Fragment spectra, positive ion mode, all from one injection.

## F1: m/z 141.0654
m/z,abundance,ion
81.0443,1.000,C4H5N2+ loss of C2H4O2
95.0604,0.746,C5H7N2+ loss of CH2O2
84.0808,0.420,
123.0549,0.201,
96.0669,0.187,
102.0553,0.153,C4H8NO2+ loss of C2HN
98.0957,0.137,
82.0493,0.100,
141.0664,0.098,
68.0493,0.058,C4H6N+ loss of C2H3NO2
Annotation: [M+H]+ of C6H8N2O2; best candidate, uncertain: imidazole propionate, O=C(O)CCc1c[nH]cn1. Likely class: Azoles. Observed at 0.4 min.
Structure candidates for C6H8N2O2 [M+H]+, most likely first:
- imidazole propionate, O=C(O)CCc1c[nH]cn1: 68%
- other: 32%

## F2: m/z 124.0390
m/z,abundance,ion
80.0493,1.000,C5H6N+ loss of CO2
124.0389,0.716,C6H6NO2+ precursor
78.0340,0.549,C5H4N+ loss of CH2O2
96.0440,0.258,C5H6NO+ loss of CO
79.0393,0.128,
81.0480,0.073,
97.0475,0.055,
95.0493,0.055,
106.0272,0.044,C6H4NO+ loss of H2O
111.0298,0.032,
Annotation: [M+H]+ of C6H5NO2, probably nicotinic acid, O=C(O)c1cccnc1. Likely class: Pyridines and derivatives. Observed at 0.4 min.
Structure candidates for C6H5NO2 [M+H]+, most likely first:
- nicotinic acid, O=C(O)c1cccnc1: 89%
- other: 11%

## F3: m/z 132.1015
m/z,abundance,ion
86.0959,1.000,C5H12N+ loss of CH2O2
69.0699,0.165,C5H9+ loss of CH5NO2
84.0803,0.133,C5H10N+ loss of CH4O2
87.0985,0.072,
71.0711,0.025,
107.0471,0.024,
Annotation: Likely formula C6H13NO2 ([M+H]+, ion C6H14NO2+). Likely class: Carboxylic acids and derivatives. Observed at 0.5 min.
Structure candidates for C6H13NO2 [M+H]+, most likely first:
- Isoleucine, CCC(C)C(N)C(=O)O: 18%
- Leucine, CC(C)CC(N)C(=O)O: 8%
- Norleucine, CCCCC(N)C(=O)O: 5%
- other: 69%

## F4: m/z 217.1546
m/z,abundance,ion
84.0803,1.000,C5H10N+ loss of C5H11NO3
130.0850,0.305,C6H12NO2+ loss of C4H9NO
70.0644,0.163,C4H8N+ loss of C6H13NO3
129.1018,0.145,C6H13N2O+ loss of C4H8O2
112.0750,0.115,C6H10NO+ loss of C4H11NO2
72.0815,0.110,C4H10N+ loss of C6H11NO3
142.0848,0.103,C7H12NO2+ loss of C3H9NO
152.1067,0.059,C9H14NO+ loss of CH7NO2
91.0534,0.054,C7H7+ loss of C3H14N2O3
116.0699,0.053,C5H10NO2+ loss of C5H11NO
Annotation: Likely formula C10H20N2O3 ([M+H]+, ion C10H21N2O3+). Likely class: Carboxylic acids and derivatives. Observed at 0.5 min.
Structure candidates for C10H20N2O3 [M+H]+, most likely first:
- Lys-C4:0, CCCC(=O)NC(CCCCN)C(=O)O: 12%
- other: 88%

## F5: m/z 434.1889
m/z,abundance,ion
434.1888,1.000,C17H32N5O4S2+ precursor
169.0970,0.553,C8H13N2O2+
201.0689,0.346,
323.1567,0.192,
127.0861,0.189,C6H11N2O+
392.1795,0.177,C15H30N5O3S2+ loss of C2H2O
416.1787,0.104,C17H30N5O3S2+ loss of H2O
159.0587,0.103,C6H11N2OS+
306.1297,0.102,
240.1716,0.098,C12H22N3O2+ loss of C5H10N2O2S2
Annotation: Likely formula C17H31N5O4S2 ([M+H]+, ion C17H32N5O4S2+). Observed at 0.5 min.

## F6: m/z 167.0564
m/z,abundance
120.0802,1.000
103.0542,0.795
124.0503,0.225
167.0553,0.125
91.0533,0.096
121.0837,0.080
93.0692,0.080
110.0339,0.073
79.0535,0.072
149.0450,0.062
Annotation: Ion formula C6H7N4O2+; adduct and structure open. Some main peaks are unassigned, so the spectrum may be mixed. Observed at 0.5 min.

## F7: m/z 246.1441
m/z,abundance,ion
141.1012,1.000,C7H13N2O+ loss of C3H7NO3
110.0233,0.810,C5H4NO2+ loss of C5H16N2O2
166.0866,0.763,C9H12NO2+ loss of CH8N2O2
113.1072,0.566,C6H13N2+ loss of C4H7NO4
86.0959,0.482,C5H12N+ loss of C5H8N2O4
100.0758,0.325,C5H10NO+ loss of C5H10N2O3
212.0923,0.298,
124.0392,0.260,C6H6NO2+ loss of C4H14N2O2
85.0385,0.211,C3H5N2O+ loss of C7H15NO3
98.0239,0.186,C4H4NO2+ loss of C6H16N2O2
Annotation: [M+H]+ of C10H19N3O4; a weak lead is Asn-Leu, CC(C)CC(NC(=O)C(N)CC(N)=O)C(=O)O or something close to it. Observed at 0.7 min.
Structure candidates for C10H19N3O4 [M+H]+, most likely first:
- Asn-Leu, CC(C)CC(NC(=O)C(N)CC(N)=O)C(=O)O: 53%
- other: 47%

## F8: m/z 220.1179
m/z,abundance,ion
124.0755,1.000,C7H10NO+ loss of C2H8O4
98.0229,0.835,C4H4NO2+ loss of C5H14O3
86.0965,0.684,C5H12N+ loss of C4H6O5
90.0541,0.623,C3H8NO2+ loss of C6H10O3
122.0576,0.412,
95.0511,0.390,
142.0845,0.362,C7H12NO2+ loss of C2H6O3
184.0957,0.271,C9H14NO3+ loss of 2 H2O
202.1078,0.228,C9H16NO4+ loss of H2O
96.0807,0.222,C6H10N+ loss of C3H8O5
Annotation: [M+H]+ of C9H17NO5; best candidate, uncertain: pantothenic acid, CC(C)(CO)C(O)C(=O)NCCC(=O)O. Observed at 0.7 min.
Structure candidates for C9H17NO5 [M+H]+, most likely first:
- pantothenic acid, CC(C)(CO)C(O)C(=O)NCCC(=O)O: 63%
- 3-[(3,5-dihydroxy-3-methylpentanoyl)amino]propanoic acid, CC(O)(CCO)CC(=O)NCCC(=O)O: 6%
- 3-[(2,4-dihydroxy-4-methylpentanoyl)amino]propanoic acid, CC(C)(O)CC(O)C(=O)NCCC(=O)O: 5%
- 2-[(2,4-dihydroxy-4-methylpentanoyl)amino]propanoic acid, CC(NC(=O)C(O)CC(C)(C)O)C(=O)O: 4%
- other: 22%

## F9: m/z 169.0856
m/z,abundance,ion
95.0127,1.000,C5H3O2+ loss of C4H10O
104.0578,0.119,
123.0794,0.111,
91.0528,0.075,C7H7+ loss of C2H6O3
121.0811,0.064,
123.0451,0.062,
109.0626,0.061,
81.0707,0.051,C6H9+ loss of C3H4O3
96.0160,0.048,
137.0709,0.048,
Annotation: Likely formula C9H12O3 ([M+H]+, ion C9H13O3+). Observed at 0.7 min.
Structure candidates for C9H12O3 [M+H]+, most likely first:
- 4-Ipomeanol, CC(O)CCC(=O)c1ccoc1: 11%
- other: 89%

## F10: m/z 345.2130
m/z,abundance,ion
327.1205,1.000,
183.1130,0.707,C9H15N2O2+ loss of C6H14N2O3
182.1298,0.688,C9H16N3O+ loss of C6H13NO4
302.1250,0.564,
284.1134,0.551,
201.1239,0.455,C9H17N2O3+ loss of C6H12N2O2
132.0447,0.406,C8H6NO+
136.0750,0.381,C8H10NO+
259.1191,0.316,
189.0862,0.242,C7H13N2O4+ loss of C8H16N2O
Annotation: Likely formula C15H28N4O5 ([M+H]+, ion C15H29N4O5+). This scan alone may not settle the call. Observed at 1.0 min.
Structure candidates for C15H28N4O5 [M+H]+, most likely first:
- Gln-Val-Val, CC(C)C(NC(=O)C(NC(=O)C(N)CCC(N)=O)C(C)C)C(=O)O: 35%
- other: 65%

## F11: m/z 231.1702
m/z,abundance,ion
86.0960,1.000,C5H12N+ loss of C6H11NO3
72.0804,0.672,C4H10N+ loss of C7H13NO3
116.0703,0.188,C5H10NO2+ loss of C6H13NO
70.0651,0.138,C4H8N+ loss of C7H15NO3
87.0999,0.090,
132.1028,0.069,C6H14NO2+ loss of C5H9NO
81.0694,0.059,C6H9+ loss of C5H14N2O3
123.0770,0.056,
84.0805,0.052,C5H10N+ loss of C6H13NO3
229.1522,0.049,
Annotation: [M+H]+ of C11H22N2O3; a weak lead is H-Ile-Val-OH, CCC(C)C(N)C(=O)NC(C(=O)O)C(C)C or something close to it. Observed at 1.0 min.
Structure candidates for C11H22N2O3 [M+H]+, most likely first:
- H-Ile-Val-OH, CCC(C)C(N)C(=O)NC(C(=O)O)C(C)C: 11%
- Leucylvaline, CC(C)CC(N)C(=O)NC(C(=O)O)C(C)C: 9%
- other: 80%

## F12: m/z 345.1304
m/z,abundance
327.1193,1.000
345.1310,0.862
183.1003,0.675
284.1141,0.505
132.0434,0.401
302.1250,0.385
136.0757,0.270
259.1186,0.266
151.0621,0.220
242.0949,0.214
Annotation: Mass differences fit H2O to 327.1193, HNCO to 302.1250. Formula candidates: C15H25N2O3S2+, score 0.33. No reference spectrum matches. Observed at 1.1 min.

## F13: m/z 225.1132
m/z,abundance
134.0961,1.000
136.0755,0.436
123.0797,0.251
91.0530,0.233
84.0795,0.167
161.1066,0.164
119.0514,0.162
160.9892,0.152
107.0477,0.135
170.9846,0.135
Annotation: Low-mass fragments fit 84.0795 C5H10N+. Often a marker: 84.0795 (lysine or pipecolate immonium); isomers are possible. Formula candidates: C13H13N4+, score 0.45. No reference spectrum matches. Observed at 1.3 min.

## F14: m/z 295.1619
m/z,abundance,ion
136.0751,1.000,C8H10NO+ loss of C7H13NO3
120.0806,0.395,C8H10N+ loss of C7H13NO4
119.0490,0.261,C8H7O+ loss of C7H16N2O3
191.1168,0.253,C11H15N2O+ loss of C4H8O3
91.0537,0.150,C7H7+
123.0794,0.127,
149.1067,0.126,C9H13N2+ loss of C6H10O4
186.0920,0.097,C12H12NO+ loss of C3H11NO3
84.0447,0.081,C4H6NO+
137.0786,0.079,
Annotation: [M+H]+ of C15H22N2O4; a weak lead is H-Tyr-Leu-OH, CC(C)CC(NC(=O)C(N)Cc1ccc(O)cc1)C(=O)O or something close to it. This scan alone may not settle the call. Observed at 1.5 min.
Structure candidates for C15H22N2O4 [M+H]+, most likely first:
- H-Tyr-Leu-OH, CC(C)CC(NC(=O)C(N)Cc1ccc(O)cc1)C(=O)O: 26%
- H-Tyr-Ile-OH, CCC(C)C(NC(=O)C(N)Cc1ccc(O)cc1)C(=O)O: 6%
- other: 68%

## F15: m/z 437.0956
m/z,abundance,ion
230.0420,1.000,
231.0461,0.181,
162.0556,0.115,C9H8NO2+
223.0925,0.069,
267.1172,0.069,
393.0697,0.062,
120.0816,0.060,C8H10N+
270.1264,0.051,
209.0770,0.050,
167.0727,0.048,
Annotation: Tentative composition C20H18N2NaO8+. This scan alone may not settle the call. Observed at 1.7 min.

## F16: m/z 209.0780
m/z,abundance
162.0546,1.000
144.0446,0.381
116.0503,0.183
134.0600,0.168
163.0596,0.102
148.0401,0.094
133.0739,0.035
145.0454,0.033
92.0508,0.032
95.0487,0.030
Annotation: No formula scored well. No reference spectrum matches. Observed at 1.9 min.

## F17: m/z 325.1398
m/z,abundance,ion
191.0815,1.000,C10H11N2O2+ loss of C5H10O4
192.0845,0.140,
147.0898,0.113,C9H11N2+ loss of C6H10O6
173.0707,0.107,C10H9N2O+ loss of C5H12O5
175.0862,0.100,C10H11N2O+ loss of C5H10O5
307.1283,0.087,C15H19N2O5+ loss of H2O
182.0529,0.037,
84.0798,0.035,
145.0746,0.031,
208.0296,0.030,
Annotation: [M+H]+ of C15H20N2O6, probably Quinoxalinedione + 2Methyl +, Cc1cc2[nH]c(=O)c(=O)n(CC(O)C(O)C(O)CO)c2cc1C. Observed at 3.4 min.
Structure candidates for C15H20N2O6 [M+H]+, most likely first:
- Quinoxalinedione + 2Methyl +, Cc1cc2[nH]c(=O)c(=O)n(CC(O)C(O)C(O)CO)c2cc1C: 76%
- Cc1cc2[nH]c(=O)c(=O)[nH]c2c(CC(O)C(O)C(O)CO)c1C: 5%
- other: 19%

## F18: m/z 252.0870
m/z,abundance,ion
120.0808,1.000,C8H10N+ loss of C4H4O5
146.0597,0.289,C9H8NO+ loss of C3H6O4
103.0535,0.137,C8H7+ loss of C4H7NO5
118.0644,0.104,C8H8N+ loss of C4H6O5
121.0833,0.073,
206.0811,0.058,C11H12NO3+ loss of CH2O2
128.0492,0.051,C9H6N+ loss of C3H8O5
147.0642,0.037,
188.0702,0.037,
123.0808,0.030,
Annotation: [M+H]+ of C12H13NO5; best candidate, uncertain: n-carboxyacetyl-d-phenylalanine, O=C(O)CC(=O)NC(Cc1ccccc1)C(=O)O. Observed at 3.4 min.
Structure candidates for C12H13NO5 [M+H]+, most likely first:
- n-carboxyacetyl-d-phenylalanine, O=C(O)CC(=O)NC(Cc1ccccc1)C(=O)O: 50%
- other: 50%

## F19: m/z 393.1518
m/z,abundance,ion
216.0885,1.000,
300.1087,0.606,C14H14N5O3+ loss of C2H7NO3
240.0892,0.529,
185.1651,0.143,
120.0812,0.130,C8H10N+
230.1044,0.127,
217.0923,0.117,
268.0847,0.111,C13H10N5O2+ loss of C3H11NO4
136.0758,0.100,C8H10NO+
301.1109,0.095,
Annotation: [M+H]+ of C16H20N6O6; best candidate, uncertain: COC(=O)NC(C(=O)OC)C(O)Cc1c(C)nc2n(C)c3nc[nH]c3c(=O)n12. Observed at 3.4 min.
Structure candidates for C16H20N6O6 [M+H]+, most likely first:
- COC(=O)NC(C(=O)OC)C(O)Cc1c(C)nc2n(C)c3nc[nH]c3c(=O)n12: 53%
- other: 47%

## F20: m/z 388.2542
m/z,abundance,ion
89.0599,1.000,C4H9O2+
133.0854,0.925,C6H13O3+
177.1116,0.257,C8H17O4+
120.0800,0.190,
136.0758,0.136,
86.0958,0.131,
371.2306,0.117,C16H35O9+ loss of NH3
121.0649,0.087,C8H9O+
134.0886,0.084,
129.1015,0.082,
Annotation: [M+NH4]+ of C16H34O9, probably Octaethylene glycol, OCCOCCOCCOCCOCCOCCOCCOCCO. Observed at 3.4 min.
Structure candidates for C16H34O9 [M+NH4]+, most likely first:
- Octaethylene glycol, OCCOCCOCCOCCOCCOCCOCCOCCO: 82%
- other: 18%

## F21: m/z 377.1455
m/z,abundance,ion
243.0879,1.000,
377.1462,0.291,C17H21N4O6+ precursor
172.0873,0.196,C10H10N3+
244.0876,0.154,C16H10N3+ loss of CH11NO6
120.0794,0.148,C8H10N+
200.1290,0.104,
129.1021,0.079,C6H13N2O+
198.0668,0.075,C11H8N3O+ loss of C6H13NO5
216.0776,0.074,C11H10N3O2+ loss of C6H11NO4
84.0805,0.071,C5H10N+
Annotation: [M+H]+ of C17H20N4O6, probably Riboflavin, Cc1cc2nc3c(=O)[nH]c(=O)nc-3n(CC(O)C(O)C(O)CO)c2cc1C. Observed at 3.4 min.
Structure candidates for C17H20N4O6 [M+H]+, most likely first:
- Riboflavin, Cc1cc2nc3c(=O)[nH]c(=O)nc-3n(CC(O)C(O)C(O)CO)c2cc1C: 87%
- other: 13%

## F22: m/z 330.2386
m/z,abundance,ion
86.0965,1.000,C5H12N+
72.0807,0.525,C4H10N+
185.1664,0.518,C10H21N2O+ loss of C6H11NO3
171.1484,0.343,C9H19N2O+ loss of C7H13NO3
173.1274,0.322,C8H17N2O2+ loss of C8H15NO2
149.0598,0.220,C9H9O2+ loss of C7H23N3O2
217.1542,0.192,C10H21N2O3+ loss of C6H11NO
110.0693,0.173,C5H8N3+
116.0700,0.138,C5H10NO2+
120.0808,0.124,C8H10N+
Annotation: Tentative composition C16H32N3O4+. This scan alone may not settle the call. Observed at 3.5 min.
Structure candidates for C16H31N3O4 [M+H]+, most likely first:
- Leu-Val-Val, CC(C)CC(N)C(=O)NC(C(=O)NC(C(=O)O)C(C)C)C(C)C: 25%
- Val-Ile-Val, CCC(C)C(NC(=O)C(N)C(C)C)C(=O)NC(C(=O)O)C(C)C: 9%
- Ile-Val-Val, CCC(C)C(N)C(=O)NC(C(=O)NC(C(=O)O)C(C)C)C(C)C: 6%
- Val-Leu-Val, CC(C)CC(NC(=O)C(N)C(C)C)C(=O)NC(C(=O)O)C(C)C: 6%
- other: 54%

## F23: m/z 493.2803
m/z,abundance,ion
493.2804,1.000,C28H37N4O4+ precursor
265.0865,0.669,C17H13O3+
155.1174,0.205,C8H15N2O+
251.0709,0.187,C16H11O3+
229.2035,0.163,C11H25N4O+
266.0895,0.151,
464.2528,0.112,C27H34N3O4+ loss of CH3N
214.1902,0.084,C11H24N3O+
322.1448,0.075,C20H20NO3+ loss of C8H17N3O
450.2390,0.065,C26H32N3O4+ loss of C2H5N
Annotation: [M+H]+ of C28H36N4O4; a weak lead is O=C1C2c3cc(ccc3OC2c2ccc(O)cc2)C2CC(O)=NCCCN1CCCCNCCCN2 or something close to it. Observed at 3.6 min.
Structure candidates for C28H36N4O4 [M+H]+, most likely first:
- O=C1C2c3cc(ccc3OC2c2ccc(O)cc2)C2CC(O)=NCCCN1CCCCNCCCN2: 35%
- O=C1CC2NCCCNCCCCN(CCCN1)C(=O)C=Cc1ccc(O)c(c1)Oc1ccc2cc1: 12%
- O=C1CC2NCCCNCCCCN(CCCN1)C(=O)C1c3c(cccc32)OC1c1ccc(O)cc1: 11%
- O=C1CC2NCCCCNCCCN(CCCN1)C(=O)C1c3cc2ccc3OC1c1ccc(O)cc1: 6%
- other: 36%

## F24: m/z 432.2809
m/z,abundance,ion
133.0857,1.000,C6H13O3+
89.0598,0.924,C4H9O2+
177.1109,0.371,C8H17O4+
188.0724,0.254,C11H10NO2+
86.0966,0.251,
161.0587,0.251,C10H9O2+
120.0796,0.170,
136.0751,0.163,
285.1158,0.162,
215.1382,0.156,
Annotation: Tentative composition C18H42NO10+. This ion alone may not settle the call. Observed at 3.6 min.

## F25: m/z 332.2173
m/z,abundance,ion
173.1285,1.000,C8H17N2O2+ loss of C7H13NO3
86.0956,0.452,C5H12N+
149.0601,0.163,C9H9O2+ loss of C6H21N3O3
175.0863,0.119,C10H11N2O+ loss of C5H19NO4
128.1057,0.118,C7H14NO+
129.1027,0.115,C6H13N2O+
158.0598,0.106,C10H8NO+ loss of C5H22N2O4
174.1313,0.097,
130.0646,0.079,C9H8N+
120.0799,0.076,C8H10N+
Annotation: Tentative composition C15H30N3O5+. Observed at 3.6 min.
Structure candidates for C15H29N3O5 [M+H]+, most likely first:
- Ser-Leu-Leu, CC(C)CC(NC(=O)C(CC(C)C)NC(=O)C(N)CO)C(=O)O: 16%
- Ser-Ile-Ile, CCC(C)C(NC(=O)C(NC(=O)C(N)CO)C(C)CC)C(=O)O: 12%
- Ser-Ile-Leu, CCC(C)C(NC(=O)C(N)CO)C(=O)NC(CC(C)C)C(=O)O: 6%
- Ser-Leu-Ile, CCC(C)C(NC(=O)C(CC(C)C)NC(=O)C(N)CO)C(=O)O: 5%
- Thr-Val-Ile, CCC(C)C(NC(=O)C(NC(=O)C(N)C(C)O)C(C)C)C(=O)O: 5%
- other: 56%

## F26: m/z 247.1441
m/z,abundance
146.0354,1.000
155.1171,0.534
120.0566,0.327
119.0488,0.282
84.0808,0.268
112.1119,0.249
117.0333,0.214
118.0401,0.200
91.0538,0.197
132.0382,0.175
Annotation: Formula candidates: C14H19N2O2+, score 0.55. If C14H19N2O2+: assigned ions: 155.1171 C8H15N2O+, 119.0488 C8H7O+, 117.0333 C8H5O+, 112.1119 C7H14N+, 91.0538 C7H7+, 84.0808 C5H10N+. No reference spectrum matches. Observed at 3.6 min.

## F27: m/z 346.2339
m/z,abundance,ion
187.1437,1.000,C9H19N2O2+ loss of C7H13NO3
86.0958,0.415,C5H12N+
142.1217,0.195,C8H16NO+
101.0698,0.130,C4H9N2O+
143.1186,0.105,C7H15N2O+
188.1493,0.073,
215.1375,0.068,C10H19N2O3+ loss of C6H13NO2
132.1017,0.060,C6H14NO2+
208.0965,0.051,
74.0589,0.043,C3H8NO+
Annotation: [M+H]+ of C16H31N3O5; a weak lead is Thr-Leu-Ile, CCC(C)C(NC(=O)C(CC(C)C)NC(=O)C(N)C(C)O)C(=O)O or something close to it. Observed at 3.7 min.
Structure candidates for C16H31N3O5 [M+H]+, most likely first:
- Thr-Ile-Leu, CCC(C)C(NC(=O)C(N)C(C)O)C(=O)NC(CC(C)C)C(=O)O: 10%
- Thr-Ile-Ile, CCC(C)C(NC(=O)C(NC(=O)C(N)C(C)O)C(C)CC)C(=O)O: 8%
- Thr-Leu-Ile, CCC(C)C(NC(=O)C(CC(C)C)NC(=O)C(N)C(C)O)C(=O)O: 5%
- Thr-Leu-Leu, CC(C)CC(NC(=O)C(CC(C)C)NC(=O)C(N)C(C)O)C(=O)O: 4%
- other: 73%

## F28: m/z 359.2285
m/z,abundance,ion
201.1236,1.000,C9H17N2O3+ loss of C7H14N2O2
86.0957,0.822,C5H12N+
183.1127,0.645,C9H15N2O2+ loss of C7H16N2O3
200.1390,0.640,C9H18N3O2+ loss of C7H13NO3
155.1174,0.433,C8H15N2O+
141.1017,0.403,C7H13N2O+
156.1017,0.274,C8H14NO2+
138.0906,0.227,C8H12NO+
132.1024,0.222,C6H14NO2+
166.0874,0.157,C9H12NO2+ loss of C7H19N3O3
Annotation: [M+H]+ of C16H30N4O5; a weak lead is Asn-Ile-Leu, CCC(C)C(NC(=O)C(N)CC(N)=O)C(=O)NC(CC(C)C)C(=O)O or something close to it. Observed at 3.7 min.

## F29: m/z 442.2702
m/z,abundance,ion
206.1175,1.000,C12H16NO2+
442.2700,0.252,C25H36N3O4+ precursor
205.1338,0.190,C12H17N2O+
207.1205,0.146,
277.1917,0.135,
107.0487,0.104,C7H7O+
276.2074,0.091,C16H26N3O+ loss of C9H10O3
294.2178,0.088,
220.1333,0.082,C13H18NO2+
425.2438,0.073,C25H33N2O4+ loss of NH3
Annotation: Likely formula C25H35N3O4 ([M+H]+, ion C25H36N3O4+). Observed at 3.7 min.
Structure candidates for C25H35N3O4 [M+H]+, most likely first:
- NCCCCN(CCCNC(=O)CCc1ccc(O)cc1)C(=O)CCc1ccc(O)cc1 (in silico): 11%
- O=C(CCc1ccc(O)cc1)NCCCCNCCCNC(=O)CCc1ccc(O)cc1 (in silico): 5%
- other: 84%

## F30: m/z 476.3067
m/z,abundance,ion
133.0861,1.000,C6H13O3+
89.0595,0.875,C4H9O2+
177.1122,0.443,C8H17O4+
86.0956,0.365,
129.1030,0.347,
216.1235,0.299,C10H18NO4+
120.0802,0.271,
159.0900,0.170,
110.0702,0.159,
201.1277,0.154,C14H17O+
Annotation: Tentative composition C20H46NO11+. Observed at 3.7 min.

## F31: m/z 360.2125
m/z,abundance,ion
201.1230,1.000,C9H17N2O3+ loss of C7H13NO3
86.0961,0.378,C5H12N+
156.1019,0.248,C8H14NO2+
141.1026,0.206,C7H13N2O+
183.1118,0.139,C9H15N2O2+ loss of C7H15NO4
184.0965,0.114,C9H14NO3+ loss of C7H16N2O3
84.0798,0.107,C5H10N+
202.1270,0.093,
138.0912,0.085,C8H12NO+
132.1024,0.076,C6H14NO2+
Annotation: [M+H]+ of C16H29N3O6; a weak lead is Asp-Leu-Ile, CCC(C)C(NC(=O)C(CC(C)C)NC(=O)C(N)CC(=O)O)C(=O)O or something close to it. Observed at 3.7 min.
Structure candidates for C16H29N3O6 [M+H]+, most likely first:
- Asp-Ile-Ile, CCC(C)C(NC(=O)C(NC(=O)C(N)CC(=O)O)C(C)CC)C(=O)O: 11%
- Asp-Leu-Ile, CCC(C)C(NC(=O)C(CC(C)C)NC(=O)C(N)CC(=O)O)C(=O)O: 8%
- Asp-Leu-Leu, CC(C)CC(NC(=O)C(CC(C)C)NC(=O)C(N)CC(=O)O)C(=O)O: 7%
- Asp-Ile-Leu, CCC(C)C(NC(=O)C(N)CC(=O)O)C(=O)NC(CC(C)C)C(=O)O: 7%
- other: 67%

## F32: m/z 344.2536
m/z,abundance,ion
86.0959,1.000,C5H12N+
229.1539,0.458,C11H21N2O3+ loss of C6H13NO
204.0640,0.344,
199.1800,0.243,C11H23N2O+ loss of C6H11NO3
185.1639,0.242,C10H21N2O+ loss of C7H13NO3
181.0486,0.219,C9H9O4+ loss of C8H25N3
120.0804,0.206,C8H10N+
167.0721,0.186,
70.0654,0.148,C4H8N+
110.0699,0.144,C5H8N3+
Annotation: Tentative composition C17H34N3O4+. This scan alone may not settle the call. Observed at 3.7 min.
Structure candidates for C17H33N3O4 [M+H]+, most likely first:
- Leu-Val-Ile, CCC(C)C(NC(=O)C(NC(=O)C(N)CC(C)C)C(C)C)C(=O)O: 13%
- Ile-Val-Leu, CCC(C)C(N)C(=O)NC(C(=O)NC(CC(C)C)C(=O)O)C(C)C: 5%
- Leu-Val-Leu, CC(C)CC(N)C(=O)NC(C(=O)NC(CC(C)C)C(=O)O)C(C)C: 4%
- other: 78%

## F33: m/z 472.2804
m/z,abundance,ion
206.1177,1.000,C12H16NO2+
236.1292,0.652,C13H18NO3+
472.2806,0.497,C26H38N3O5+ precursor
205.1342,0.176,C12H17N2O+
120.0821,0.158,C8H10N+
455.2561,0.156,C26H35N2O5+ loss of NH3
276.2068,0.143,C16H26N3O+ loss of C10H12O4
137.0594,0.141,C8H9O2+
203.1034,0.130,C8H15N2O4+
235.1454,0.125,
Annotation: Tentative composition C26H38N3O5+. Observed at 3.8 min.
Structure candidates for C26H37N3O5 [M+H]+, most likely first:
- COc1cc(CCC(=O)NCCCN(CCCCN)C(=O)CCc2ccc(O)cc2)ccc1O (in silico): 7%
- COc1cc(CCC(=O)NCCCCNCCCNC(=O)CCc2ccc(O)cc2)ccc1O (in silico): 3%
- other: 90%

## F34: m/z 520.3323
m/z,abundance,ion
133.0853,1.000,C6H13O3+
89.0591,0.750,C4H9O2+
177.1110,0.235,C8H17O4+
503.3029,0.214,C22H47O12+ loss of NH3
201.1255,0.171,C14H17O+
86.0963,0.143,
187.1076,0.097,
136.0756,0.095,
200.1394,0.090,
120.0791,0.087,
Annotation: [M+NH4]+ of C22H46O12, probably undecaethylene glycol, OCCOCCOCCOCCOCCOCCOCCOCCOCCOCCOCCO. Observed at 3.8 min.
Structure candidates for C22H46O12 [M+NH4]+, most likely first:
- undecaethylene glycol, OCCOCCOCCOCCOCCOCCOCCOCCOCCOCCOCCO: 78%
- other: 22%

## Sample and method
Sample origin: Homo sapiens
MS platform: maXis
This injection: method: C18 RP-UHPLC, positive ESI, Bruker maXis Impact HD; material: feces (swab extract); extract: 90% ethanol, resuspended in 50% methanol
Project: feeding study
Keywords: human, fecal, swab wash test
MassIVE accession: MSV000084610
